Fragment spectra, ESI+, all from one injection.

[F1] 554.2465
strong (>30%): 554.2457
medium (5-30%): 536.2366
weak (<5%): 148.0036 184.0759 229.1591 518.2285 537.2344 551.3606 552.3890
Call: Neutral losses: H2O to 536.2366, 2 H2O to 518.2285. RT 4.6 min.

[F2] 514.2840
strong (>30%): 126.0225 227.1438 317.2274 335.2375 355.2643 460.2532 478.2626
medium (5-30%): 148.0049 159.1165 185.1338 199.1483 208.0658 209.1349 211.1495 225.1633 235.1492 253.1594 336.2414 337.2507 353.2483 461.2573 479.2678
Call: Tentatively 7-oxo-taurodeoxycholate, CC(CCC(=O)NCCS(=O)(=O)O)C1CCC2C3C(=O)CC4CC(O)CCC4(C)C3CC(O)C12C (C26H43NO7S, [M+H]+). Likely class: Steroids and steroid derivatives. RT 4.5 min.
Chance of each structure for C26H43NO7S [M+H]+: 52% 7-oxo-taurodeoxycholate, CC(CCC(=O)NCCS(=O)(=O)O)C1CCC2C3C(=O)CC4CC(O)CCC4(C)C3CC(O)C12C | 48% something else
Peak assignments: 126.0225 = C2H8NO3S+ | 159.1165 = C12H15+ | 185.1338 = C14H17+ | 199.1483 = C15H19+ | 208.0658 = C7H14NO4S+ | 211.1495 = C16H19+ | 225.1633 = C17H21+ | 227.1438 = C16H19O+ | 235.1492 = C18H19+ | 253.1594 = C18H21O+ | 317.2274 = C24H29+ | 335.2375 = C24H31O+ | 353.2483 = C24H33O2+ | 355.2643 = C24H35O2+ | 460.2532 = C26H38NO4S+ (3 H2O lost) | 478.2626 = C26H40NO5S+ (2 H2O lost)

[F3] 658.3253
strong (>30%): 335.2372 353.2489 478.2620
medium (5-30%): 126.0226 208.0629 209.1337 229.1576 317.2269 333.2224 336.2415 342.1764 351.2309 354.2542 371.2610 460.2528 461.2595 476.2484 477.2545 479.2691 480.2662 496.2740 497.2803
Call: C32H52NO11S+; most likely C32H51NO11S as [M+H]+. No structure assigned. Likely class: Steroids and steroid derivatives. RT 4.4 min.
Chance of each structure for C32H51NO11S [M+H]+: 15% CC(CCC(=O)NCCS(=O)(=O)O)C1CCC2C3C(OC4OC(CO)C(O)C(O)C4O)CC4=CC(=O)CCC4(C)C3CCC12C (in silico) | 85% something else
Peak assignments: 126.0226 = C2H8NO3S+ | 209.1337 = C16H17+ | 317.2269 = C24H29+ | 333.2224 = C24H29O+ | 335.2372 = C24H31O+ | 351.2309 = C24H31O2+ | 353.2489 = C24H33O2+ | 461.2595 = C23H41O7S+ | 477.2545 = C23H41O8S+ | 479.2691 = C23H43O8S+ | 496.2740 = C26H42NO6S+ | 497.2803 = C23H45O9S+

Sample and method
Species: Acinonyx jubatus
Instrument: maXis
Health: healthy
Treatment: original diet (Special Beef)
Material: feces
Method: C18 positive ESI maXis
Title: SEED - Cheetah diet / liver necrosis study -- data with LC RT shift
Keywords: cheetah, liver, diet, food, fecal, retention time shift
